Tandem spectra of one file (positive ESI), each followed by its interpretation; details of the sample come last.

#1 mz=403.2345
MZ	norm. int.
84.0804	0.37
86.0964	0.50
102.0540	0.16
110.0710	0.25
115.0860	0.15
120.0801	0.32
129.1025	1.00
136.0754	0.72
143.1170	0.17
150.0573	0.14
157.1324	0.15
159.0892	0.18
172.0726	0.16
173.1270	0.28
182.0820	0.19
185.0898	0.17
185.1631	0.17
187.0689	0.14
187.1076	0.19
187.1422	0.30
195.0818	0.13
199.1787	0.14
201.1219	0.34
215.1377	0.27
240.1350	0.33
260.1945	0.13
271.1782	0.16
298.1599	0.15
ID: Fragments with one fitting formula: 143.1170 C7H15N2O+, 136.0754 C8H10NO+, 120.0801 C8H10N+, 115.0860 C5H11N2O+, 110.0710 C5H8N3+, 86.0964 C5H12N+, 84.0804 C5H10N+. Retention 183 s.

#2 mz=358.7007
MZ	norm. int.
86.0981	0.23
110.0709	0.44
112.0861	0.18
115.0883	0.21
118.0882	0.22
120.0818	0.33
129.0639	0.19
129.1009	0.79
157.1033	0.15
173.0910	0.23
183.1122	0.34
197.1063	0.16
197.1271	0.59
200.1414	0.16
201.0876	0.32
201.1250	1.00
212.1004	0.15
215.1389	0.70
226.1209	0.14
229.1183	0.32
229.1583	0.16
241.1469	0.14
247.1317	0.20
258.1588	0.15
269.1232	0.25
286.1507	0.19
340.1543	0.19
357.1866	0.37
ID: Fragments with one fitting formula: 112.0861 C5H10N3+, 110.0709 C5H8N3+. Retention 181 s.

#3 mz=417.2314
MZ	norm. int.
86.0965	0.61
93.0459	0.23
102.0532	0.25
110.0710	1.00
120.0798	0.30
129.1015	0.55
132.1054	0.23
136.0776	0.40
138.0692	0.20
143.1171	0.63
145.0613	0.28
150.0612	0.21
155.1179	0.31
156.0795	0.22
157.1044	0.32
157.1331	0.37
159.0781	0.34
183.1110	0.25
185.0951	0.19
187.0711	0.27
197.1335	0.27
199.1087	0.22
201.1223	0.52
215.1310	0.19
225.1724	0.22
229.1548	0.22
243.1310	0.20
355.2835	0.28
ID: Fragments with one fitting formula: 157.1331 C8H17N2O+, 155.1179 C8H15N2O+, 143.1171 C7H15N2O+, 129.1015 C6H13N2O+, 110.0710 C5H8N3+, 86.0965 C5H12N+. Retention 182 s.

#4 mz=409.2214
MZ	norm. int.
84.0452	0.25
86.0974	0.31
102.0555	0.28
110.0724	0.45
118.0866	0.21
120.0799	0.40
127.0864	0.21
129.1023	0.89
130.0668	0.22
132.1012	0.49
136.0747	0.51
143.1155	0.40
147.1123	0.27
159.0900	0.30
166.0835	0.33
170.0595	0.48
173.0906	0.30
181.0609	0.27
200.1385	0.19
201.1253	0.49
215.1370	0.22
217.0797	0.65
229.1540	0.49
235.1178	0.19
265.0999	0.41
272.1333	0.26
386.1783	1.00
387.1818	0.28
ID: Fragments with one fitting formula: 147.1123 C6H15N2O2+, 136.0747 C8H10NO+, 132.1012 C6H14NO2+, 129.1023 C6H13N2O+, 127.0864 C6H11N2O+, 120.0799 C8H10N+. Retention 182 s.

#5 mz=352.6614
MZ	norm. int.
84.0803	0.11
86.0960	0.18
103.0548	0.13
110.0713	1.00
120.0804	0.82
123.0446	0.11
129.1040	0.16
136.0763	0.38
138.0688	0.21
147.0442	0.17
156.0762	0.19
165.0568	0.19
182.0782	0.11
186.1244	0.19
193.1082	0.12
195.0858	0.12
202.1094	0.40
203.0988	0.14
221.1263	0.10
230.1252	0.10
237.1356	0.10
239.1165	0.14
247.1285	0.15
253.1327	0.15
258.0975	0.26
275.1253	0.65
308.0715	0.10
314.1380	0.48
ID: Fragments with one fitting formula: 120.0804 C8H10N+, 110.0713 C5H8N3+, 86.0960 C5H12N+, 84.0803 C5H10N+. Retention 180 s.

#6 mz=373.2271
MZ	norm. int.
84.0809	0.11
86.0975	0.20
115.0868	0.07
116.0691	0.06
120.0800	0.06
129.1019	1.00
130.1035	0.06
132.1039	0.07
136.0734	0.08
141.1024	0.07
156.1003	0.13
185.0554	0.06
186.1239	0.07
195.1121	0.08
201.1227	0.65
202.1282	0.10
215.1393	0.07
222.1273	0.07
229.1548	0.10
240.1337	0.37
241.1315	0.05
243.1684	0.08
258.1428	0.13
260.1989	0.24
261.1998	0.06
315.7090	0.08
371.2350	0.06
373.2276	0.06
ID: Fragments with one fitting formula: 129.1019 C6H13N2O+, 120.0800 C8H10N+, 84.0809 C5H10N+. Retention 180 s.

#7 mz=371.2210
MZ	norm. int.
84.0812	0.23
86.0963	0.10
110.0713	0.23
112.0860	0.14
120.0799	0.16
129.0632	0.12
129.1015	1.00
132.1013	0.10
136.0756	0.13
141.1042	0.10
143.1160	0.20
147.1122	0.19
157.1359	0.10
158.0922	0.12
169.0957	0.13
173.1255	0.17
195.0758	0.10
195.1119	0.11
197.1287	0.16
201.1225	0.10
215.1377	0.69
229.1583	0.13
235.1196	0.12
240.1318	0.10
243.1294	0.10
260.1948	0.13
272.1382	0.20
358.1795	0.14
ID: Fragments with one fitting formula: 158.0922 C6H12N3O2+, 147.1122 C6H15N2O2+, 136.0756 C8H10NO+, 132.1013 C6H14NO2+, 129.1015 C6H13N2O+, 120.0799 C8H10N+, 110.0713 C5H8N3+, 86.0963 C5H12N+. Retention 183 s.

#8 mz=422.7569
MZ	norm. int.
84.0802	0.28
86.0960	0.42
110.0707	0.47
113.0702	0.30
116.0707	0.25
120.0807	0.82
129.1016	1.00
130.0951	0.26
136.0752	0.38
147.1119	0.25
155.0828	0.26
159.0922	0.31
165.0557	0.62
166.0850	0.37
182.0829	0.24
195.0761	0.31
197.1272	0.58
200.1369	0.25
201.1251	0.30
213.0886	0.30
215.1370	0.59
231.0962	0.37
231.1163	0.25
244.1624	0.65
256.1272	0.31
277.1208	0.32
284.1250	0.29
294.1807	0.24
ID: Fragments with one fitting formula: 147.1119 C6H15N2O2+, 136.0752 C8H10NO+, 129.1016 C6H13N2O+, 120.0807 C8H10N+, 116.0707 C5H10NO2+, 113.0702 C5H9N2O+, 110.0707 C5H8N3+, 86.0960 C5H12N+, 84.0802 C5H10N+. Retention 181 s.

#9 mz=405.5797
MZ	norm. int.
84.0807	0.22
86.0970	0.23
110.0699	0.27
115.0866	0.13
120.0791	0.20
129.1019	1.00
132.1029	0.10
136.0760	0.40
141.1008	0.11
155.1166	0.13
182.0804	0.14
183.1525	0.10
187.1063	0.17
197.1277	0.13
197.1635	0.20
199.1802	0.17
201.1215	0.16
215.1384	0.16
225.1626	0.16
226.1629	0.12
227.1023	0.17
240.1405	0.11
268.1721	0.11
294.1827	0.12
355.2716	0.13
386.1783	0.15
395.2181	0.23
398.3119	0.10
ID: Fragments with one fitting formula: 129.1019 C6H13N2O+, 115.0866 C5H11N2O+, 84.0807 C5H10N+. Retention 178 s.

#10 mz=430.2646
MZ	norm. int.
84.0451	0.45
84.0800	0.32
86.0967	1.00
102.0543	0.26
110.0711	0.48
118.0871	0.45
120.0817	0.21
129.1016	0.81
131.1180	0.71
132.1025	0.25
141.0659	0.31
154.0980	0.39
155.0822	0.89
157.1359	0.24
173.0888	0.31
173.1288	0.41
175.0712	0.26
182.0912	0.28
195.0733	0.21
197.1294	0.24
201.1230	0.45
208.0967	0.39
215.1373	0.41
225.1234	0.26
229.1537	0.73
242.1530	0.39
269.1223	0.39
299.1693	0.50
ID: Fragments with one fitting formula: 129.1016 C6H13N2O+, 110.0711 C5H8N3+, 102.0543 C4H8NO2+, 86.0967 C5H12N+, 84.0800 C5H10N+. Retention 179 s.

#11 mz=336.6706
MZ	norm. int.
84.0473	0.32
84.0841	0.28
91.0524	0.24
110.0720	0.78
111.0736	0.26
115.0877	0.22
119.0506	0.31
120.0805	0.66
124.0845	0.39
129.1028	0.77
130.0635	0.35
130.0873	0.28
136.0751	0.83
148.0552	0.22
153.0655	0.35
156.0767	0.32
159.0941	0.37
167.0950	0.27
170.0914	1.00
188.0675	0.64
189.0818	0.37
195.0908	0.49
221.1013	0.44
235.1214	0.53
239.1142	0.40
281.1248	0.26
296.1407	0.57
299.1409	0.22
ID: Fragments with one fitting formula: 136.0751 C8H10NO+, 120.0805 C8H10N+. Retention 178 s.

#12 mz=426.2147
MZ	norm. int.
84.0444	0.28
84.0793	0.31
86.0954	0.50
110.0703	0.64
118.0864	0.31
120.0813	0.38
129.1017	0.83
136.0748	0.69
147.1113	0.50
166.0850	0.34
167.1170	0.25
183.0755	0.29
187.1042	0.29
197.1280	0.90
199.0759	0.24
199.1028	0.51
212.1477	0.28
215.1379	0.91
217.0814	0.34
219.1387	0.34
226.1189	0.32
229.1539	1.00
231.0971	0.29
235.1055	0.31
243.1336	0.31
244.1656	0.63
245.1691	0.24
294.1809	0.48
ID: Fragments with one fitting formula: 167.1170 C9H15N2O+, 136.0748 C8H10NO+, 129.1017 C6H13N2O+, 110.0703 C5H8N3+, 84.0444 C4H6NO+. Retention 180 s.

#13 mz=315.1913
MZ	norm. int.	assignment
84.0801	0.31	C5H10N+
85.0815	0.09
93.0456	0.12
103.0533	0.14	C8H7+
110.0700	0.85
116.0687	0.11
120.0807	0.68	C8H10N+ (loss of C7H17NO5)
127.0857	0.12	C6H11N2O+ (loss of C9H16O4)
129.1019	1.00	C6H13N2O+ (loss of C9H14O4)
136.0745	0.23	C8H10NO+ (loss of C7H17NO4)
138.0620	0.15
164.1176	0.32
165.1234	0.09
186.1202	0.10
197.1282	0.38	C10H17N2O2+ (loss of C5H10O3)
209.1398	0.69	C12H19NO2+•
210.1385	0.09
211.1418	0.09
225.1241	0.09
226.1257	0.10
227.1051	0.10
237.1366	0.37
241.1294	0.11	C12H19NO4+•
251.1307	0.10
253.0914	0.13
287.0677	0.10
299.2096	0.09
308.0980	0.14
ID: Ion formula probably C15H27N2O5+. A better scan would help confirm this. Confidence 0.67. Retention 184 s.

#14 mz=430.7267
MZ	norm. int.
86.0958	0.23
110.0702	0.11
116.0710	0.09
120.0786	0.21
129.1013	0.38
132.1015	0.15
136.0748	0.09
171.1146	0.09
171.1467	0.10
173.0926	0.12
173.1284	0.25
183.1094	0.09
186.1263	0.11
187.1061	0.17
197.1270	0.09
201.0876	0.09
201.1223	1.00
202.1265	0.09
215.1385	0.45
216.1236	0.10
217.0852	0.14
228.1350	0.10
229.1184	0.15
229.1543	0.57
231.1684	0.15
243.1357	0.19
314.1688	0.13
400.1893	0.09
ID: Fragments with one fitting formula: 173.1284 C8H17N2O2+, 136.0748 C8H10NO+, 132.1015 C6H14NO2+, 129.1013 C6H13N2O+, 86.0958 C5H12N+. Retention 184 s.

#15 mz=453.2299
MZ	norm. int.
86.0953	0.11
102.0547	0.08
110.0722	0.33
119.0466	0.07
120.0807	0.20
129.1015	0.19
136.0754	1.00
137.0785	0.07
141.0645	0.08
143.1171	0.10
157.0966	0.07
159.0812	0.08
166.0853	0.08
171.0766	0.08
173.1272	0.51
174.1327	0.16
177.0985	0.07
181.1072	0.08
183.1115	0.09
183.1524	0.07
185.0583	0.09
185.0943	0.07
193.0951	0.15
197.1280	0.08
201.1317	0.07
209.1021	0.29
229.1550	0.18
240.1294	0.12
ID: Fragments with one fitting formula: 157.0966 C7H13N2O2+, 143.1171 C7H15N2O+, 136.0754 C8H10NO+, 129.1015 C6H13N2O+, 120.0807 C8H10N+, 102.0547 C4H8NO2+. Retention 179 s.

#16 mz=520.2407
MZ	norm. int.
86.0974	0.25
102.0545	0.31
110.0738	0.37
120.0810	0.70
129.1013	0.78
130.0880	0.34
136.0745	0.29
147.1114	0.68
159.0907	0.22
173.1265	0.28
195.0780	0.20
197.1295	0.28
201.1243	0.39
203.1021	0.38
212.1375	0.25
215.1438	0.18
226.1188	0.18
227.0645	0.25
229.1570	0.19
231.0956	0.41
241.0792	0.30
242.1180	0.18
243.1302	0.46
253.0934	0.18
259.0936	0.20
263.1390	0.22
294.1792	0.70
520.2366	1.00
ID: Fragments with one fitting formula: 159.0907 C10H11N2+, 129.1013 C6H13N2O+, 102.0545 C4H8NO2+. Retention 178 s.

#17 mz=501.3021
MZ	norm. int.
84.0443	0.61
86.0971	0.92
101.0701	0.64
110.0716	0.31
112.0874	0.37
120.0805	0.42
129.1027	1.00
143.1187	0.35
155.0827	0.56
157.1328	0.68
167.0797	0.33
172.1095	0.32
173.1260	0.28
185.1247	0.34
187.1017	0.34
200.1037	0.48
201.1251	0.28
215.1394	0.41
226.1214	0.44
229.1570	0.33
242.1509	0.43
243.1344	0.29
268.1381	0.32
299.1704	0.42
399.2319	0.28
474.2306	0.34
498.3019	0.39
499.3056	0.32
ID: Fragments with one fitting formula: 157.1328 C8H17N2O+, 120.0805 C8H10N+, 101.0701 C4H9N2O+, 84.0443 C4H6NO+. Retention 184 s.

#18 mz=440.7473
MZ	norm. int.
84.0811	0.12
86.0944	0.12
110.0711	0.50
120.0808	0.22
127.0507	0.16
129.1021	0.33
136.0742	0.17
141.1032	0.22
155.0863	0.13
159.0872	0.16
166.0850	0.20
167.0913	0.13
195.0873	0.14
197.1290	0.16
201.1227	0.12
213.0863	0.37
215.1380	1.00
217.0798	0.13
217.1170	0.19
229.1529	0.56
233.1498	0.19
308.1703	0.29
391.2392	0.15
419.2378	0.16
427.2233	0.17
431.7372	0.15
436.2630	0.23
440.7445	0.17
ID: Fragments with one fitting formula: 129.1021 C6H13N2O+, 120.0808 C8H10N+, 110.0711 C5H8N3+. Retention 180 s.

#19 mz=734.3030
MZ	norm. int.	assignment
120.0797	0.13	C8H10N+
129.0991	0.30
136.0720	0.12	C3H10N3O3+
199.1093	0.11	C12H13N3+•
204.1027	0.14
215.1377	0.27	C10H19N2O3+
217.1236	0.11
226.1192	0.31
229.1564	0.12	C14H19N3+•
243.1312	0.21	C9H17N5O3+•
244.0944	0.17
244.1271	0.61
245.1315	0.13
283.1407	0.12
297.1574	0.17
327.1390	0.14
349.1485	0.11
355.1553	0.15
362.1371	0.20
364.1404	0.12
373.1762	0.14	C21H21N6O+
380.1942	0.11
392.1802	0.10
477.2278	0.11
585.2460	0.10
731.3687	0.15
732.3603	0.17
734.3016	1.00	C29H48N7O13S+ (precursor)
ID: Ion formula probably C29H48N7O13S+. A better scan would help confirm this. Confidence 0.73. Retention 177 s.

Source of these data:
Organism: Homo sapiens
Acquired on: maXis
Run details: clinical group: cystic fibrosis; extract: ethyl acetate and methanol; method: Bruker maXis Impact II, C18 reversed-phase LC-MS/MS; material: sputum
Data set: Longitudinal CF Sputum Samples
